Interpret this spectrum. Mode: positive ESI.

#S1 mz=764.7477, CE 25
81.0697  0.02
95.0857  0.03
102.1279  0.31 (C6H16N+)
109.1006  0.02
184.0730  0.10
185.0756  0.02
252.2681  0.17 (C17H34N+)
256.2631  0.16 (C16H34NO+)
266.2825  0.03
270.2785  0.28 (C17H36NO+)
284.2942  0.04 (C18H38NO+)
288.2891  0.07 (C17H38NO2+)
385.2710  0.03
395.2550  0.48
396.2584  0.43
490.4983  0.14 (C33H64NO+)
508.5081  1.00 (C33H66NO2+)
522.5244  0.12 (C34H68NO2+)
526.5189  0.22 (C33H68NO3+)
536.5414  0.04
540.5332  0.02
746.7378  0.18 (C49H96NO3+ (H2O lost))
-> A weak lead: Cer 49:1;O3, C49H97NO4, [M+H]+. Eluted at 999 s.

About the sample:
Organism or sample type: Homo sapiens
MS platform: ABI Sciex 6600 TripleTOF
Genotype: circLARP2 knockout
Material: Cultured cells
Strain: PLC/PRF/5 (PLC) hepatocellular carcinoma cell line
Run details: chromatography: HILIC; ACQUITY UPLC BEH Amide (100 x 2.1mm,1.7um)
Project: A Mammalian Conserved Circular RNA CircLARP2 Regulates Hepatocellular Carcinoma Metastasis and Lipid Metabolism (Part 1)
